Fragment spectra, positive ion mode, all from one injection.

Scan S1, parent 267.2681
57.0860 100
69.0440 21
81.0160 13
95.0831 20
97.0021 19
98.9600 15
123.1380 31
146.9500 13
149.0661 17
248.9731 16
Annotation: No annotation. Retention time: 40.7 min.

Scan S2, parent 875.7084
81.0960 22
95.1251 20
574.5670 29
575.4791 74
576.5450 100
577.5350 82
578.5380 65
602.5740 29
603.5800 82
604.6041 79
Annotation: Best ion formula, uncertain: C55H96NaO6+. Retention time: 40.6 min.
Peak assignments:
m/z 578.5380 C39H71NaO+•

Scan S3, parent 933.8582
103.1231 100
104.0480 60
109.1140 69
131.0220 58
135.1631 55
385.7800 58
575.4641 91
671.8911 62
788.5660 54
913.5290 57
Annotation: Best ion formula, uncertain: C58H113N2O6+. Another ion of the same compound would help confirm this. Some main peaks are unassigned, so the spectrum may be mixed. Retention time: 40.6 min.

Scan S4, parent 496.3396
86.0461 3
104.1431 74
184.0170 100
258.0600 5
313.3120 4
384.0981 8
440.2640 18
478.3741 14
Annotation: Ion formula C24H51NO7P+; adduct and structure open. This scan alone may not settle the call. Retention time: 40.6 min.

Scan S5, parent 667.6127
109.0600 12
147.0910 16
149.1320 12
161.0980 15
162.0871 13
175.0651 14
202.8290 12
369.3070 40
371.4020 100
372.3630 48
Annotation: No confident match or formula. Retention time: 40.7 min.

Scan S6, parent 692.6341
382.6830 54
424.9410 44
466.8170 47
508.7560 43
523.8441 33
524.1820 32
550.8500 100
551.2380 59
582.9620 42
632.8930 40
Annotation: Best ion formula, uncertain: C47H82NO2+. Some main peaks are unassigned, so the spectrum may be mixed. Retention time: 40.7 min.

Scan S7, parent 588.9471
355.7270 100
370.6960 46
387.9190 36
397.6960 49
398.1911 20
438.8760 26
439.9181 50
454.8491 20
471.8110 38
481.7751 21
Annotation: Reads as inorganic or metal-containing ion. Retention time: 40.7 min.

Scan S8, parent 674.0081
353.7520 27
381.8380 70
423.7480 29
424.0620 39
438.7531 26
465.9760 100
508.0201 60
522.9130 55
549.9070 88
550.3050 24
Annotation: Reads as inorganic or metal-containing ion. Retention time: 40.7 min.

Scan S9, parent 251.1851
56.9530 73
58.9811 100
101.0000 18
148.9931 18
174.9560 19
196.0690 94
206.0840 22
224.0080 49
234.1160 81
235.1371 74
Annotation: Unassigned. Retention time: 40.7 min.

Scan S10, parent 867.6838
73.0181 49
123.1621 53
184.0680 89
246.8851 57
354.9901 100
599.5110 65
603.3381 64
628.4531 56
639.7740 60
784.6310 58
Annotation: Best ion formula, uncertain: C53H96KO6+. Another ion of the same compound would help confirm this. Some main peaks are unassigned, so the spectrum may be mixed. Retention time: 40.6 min.

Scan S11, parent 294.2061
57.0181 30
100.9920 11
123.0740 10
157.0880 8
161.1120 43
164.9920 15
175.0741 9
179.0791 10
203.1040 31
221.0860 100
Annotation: Best ion formula, uncertain: C17H28NO3+. This scan alone may not settle the call. Some main peaks are unassigned, so the spectrum may be mixed. Retention time: 40.7 min.

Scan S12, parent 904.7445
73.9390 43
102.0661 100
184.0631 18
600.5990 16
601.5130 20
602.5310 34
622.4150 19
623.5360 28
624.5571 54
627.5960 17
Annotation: Best ion formula, uncertain: C57H100NaO6+. The selected precursor is its M+1 isotope peak. Retention time: 40.7 min.

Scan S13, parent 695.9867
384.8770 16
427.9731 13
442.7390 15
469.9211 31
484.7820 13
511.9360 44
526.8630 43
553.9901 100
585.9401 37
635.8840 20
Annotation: Reads as inorganic or metal-containing ion. Retention time: 40.7 min.

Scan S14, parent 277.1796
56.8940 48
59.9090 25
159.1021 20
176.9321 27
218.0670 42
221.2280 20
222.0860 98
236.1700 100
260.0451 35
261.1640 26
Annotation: No confident match or formula. Retention time: 40.6 min.

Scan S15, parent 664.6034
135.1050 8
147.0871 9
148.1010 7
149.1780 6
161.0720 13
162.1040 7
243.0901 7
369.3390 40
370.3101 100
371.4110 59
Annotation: Ion formula C45H78NO2+; adduct and structure open. Likely class: Steroids and steroid derivatives. This scan alone may not settle the call. Retention time: 40.7 min.
Peak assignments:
m/z 370.3101 C25H40NO+
m/z 369.3390 C26H43N+•

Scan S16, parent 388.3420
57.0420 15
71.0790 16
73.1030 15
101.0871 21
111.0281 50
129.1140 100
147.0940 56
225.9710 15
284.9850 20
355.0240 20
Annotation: Best ion formula, uncertain: C22H46NO4+. Some main peaks are unassigned, so the spectrum may be mixed. Retention time: 40.7 min.

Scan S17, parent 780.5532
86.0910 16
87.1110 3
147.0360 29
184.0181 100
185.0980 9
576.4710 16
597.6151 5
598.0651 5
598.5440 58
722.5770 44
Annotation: Best ion formula, uncertain: C44H79NO8P+. Some main peaks are unassigned, so the spectrum may be mixed. Retention time: 40.6 min.

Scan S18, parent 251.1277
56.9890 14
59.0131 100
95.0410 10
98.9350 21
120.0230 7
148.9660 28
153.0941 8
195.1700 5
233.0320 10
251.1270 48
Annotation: Best ion formula, uncertain: C14H19O4+. Retention time: 40.7 min.
Peak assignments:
m/z 251.1270 C14H19O4+ precursor
m/z 59.0131 C2H3O2+

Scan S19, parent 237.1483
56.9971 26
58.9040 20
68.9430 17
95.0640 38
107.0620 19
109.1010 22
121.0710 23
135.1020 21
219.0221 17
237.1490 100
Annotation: Not annotated. Retention time: 40.6 min.

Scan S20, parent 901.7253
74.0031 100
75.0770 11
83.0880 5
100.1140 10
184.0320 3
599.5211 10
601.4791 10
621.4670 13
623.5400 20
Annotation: Ion formula C57H98NaO6+; adduct and structure open. Another ion of the same compound would help confirm this. Some main peaks are unassigned, so the spectrum may be mixed. Retention time: 40.6 min.

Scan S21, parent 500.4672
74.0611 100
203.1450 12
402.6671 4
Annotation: Best ion formula, uncertain: C30H62NO4+. Retention time: 40.7 min.

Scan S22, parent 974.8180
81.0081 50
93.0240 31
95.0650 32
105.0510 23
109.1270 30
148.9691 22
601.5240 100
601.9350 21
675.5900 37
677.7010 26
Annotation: Ion formula C63H108NO6+; adduct and structure open. Some main peaks are unassigned, so the spectrum may be mixed. Retention time: 40.7 min.

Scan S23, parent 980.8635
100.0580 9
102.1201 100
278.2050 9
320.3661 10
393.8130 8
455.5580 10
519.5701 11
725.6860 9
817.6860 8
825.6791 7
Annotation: Best ion formula, uncertain: C63H114NO6+. Some main peaks are unassigned, so the spectrum may be mixed. Retention time: 40.6 min.

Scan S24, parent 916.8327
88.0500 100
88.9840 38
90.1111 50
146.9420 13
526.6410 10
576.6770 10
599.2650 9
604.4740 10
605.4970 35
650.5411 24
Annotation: Best ion formula, uncertain: C58H110NO6+. Some main peaks are unassigned, so the spectrum may be mixed. Retention time: 40.6 min.

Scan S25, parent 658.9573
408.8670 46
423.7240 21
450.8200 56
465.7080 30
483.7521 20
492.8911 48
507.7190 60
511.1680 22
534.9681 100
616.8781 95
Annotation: Reads as inorganic or metal-containing ion. Retention time: 40.7 min.

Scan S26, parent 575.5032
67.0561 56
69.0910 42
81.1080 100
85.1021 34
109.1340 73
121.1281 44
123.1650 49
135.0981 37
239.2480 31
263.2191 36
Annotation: Ion formula C37H67O4+; adduct and structure open. This scan alone may not settle the call. Retention time: 40.6 min.

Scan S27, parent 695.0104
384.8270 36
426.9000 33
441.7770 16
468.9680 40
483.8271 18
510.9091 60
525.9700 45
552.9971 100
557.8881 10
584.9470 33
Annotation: Reads as inorganic or metal-containing ion. Retention time: 40.6 min.

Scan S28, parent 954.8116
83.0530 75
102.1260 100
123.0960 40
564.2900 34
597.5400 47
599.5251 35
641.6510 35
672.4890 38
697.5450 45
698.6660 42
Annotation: Best ion formula, uncertain: C60H108NO7+. Another ion of the same compound would help confirm this. Retention time: 40.7 min.

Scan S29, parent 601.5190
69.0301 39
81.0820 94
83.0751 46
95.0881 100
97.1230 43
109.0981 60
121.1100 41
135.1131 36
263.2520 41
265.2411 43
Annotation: Best ion formula, uncertain: C39H69O4+. This scan alone may not settle the call. Retention time: 40.7 min.

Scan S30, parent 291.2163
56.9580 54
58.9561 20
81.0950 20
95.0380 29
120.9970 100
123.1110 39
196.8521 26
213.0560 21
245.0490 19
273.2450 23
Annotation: No confident match or formula. Retention time: 40.7 min.

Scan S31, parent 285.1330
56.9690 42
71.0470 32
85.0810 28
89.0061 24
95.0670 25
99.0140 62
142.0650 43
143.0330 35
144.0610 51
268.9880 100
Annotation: No confident match or formula. Retention time: 40.7 min.

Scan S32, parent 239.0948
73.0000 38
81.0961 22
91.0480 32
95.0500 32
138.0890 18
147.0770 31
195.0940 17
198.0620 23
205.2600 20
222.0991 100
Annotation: No annotation. Retention time: 40.7 min.

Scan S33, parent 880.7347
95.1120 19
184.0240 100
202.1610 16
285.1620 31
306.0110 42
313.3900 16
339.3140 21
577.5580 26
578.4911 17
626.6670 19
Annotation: Best ion formula, uncertain: C54H99NNaO6+. Another ion of the same compound would help confirm this. Retention time: 40.6 min.

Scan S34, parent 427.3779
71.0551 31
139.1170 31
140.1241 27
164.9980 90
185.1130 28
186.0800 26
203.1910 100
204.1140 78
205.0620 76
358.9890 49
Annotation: Ion formula C26H51O4+; adduct and structure open. This scan alone may not settle the call. Some main peaks are unassigned, so the spectrum may be mixed. Retention time: 40.7 min.

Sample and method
Sample origin: Homo sapiens
Acquired on: Orbitrap Eclipse
Method: MS/MS in quadrupole linear ion trap
Material: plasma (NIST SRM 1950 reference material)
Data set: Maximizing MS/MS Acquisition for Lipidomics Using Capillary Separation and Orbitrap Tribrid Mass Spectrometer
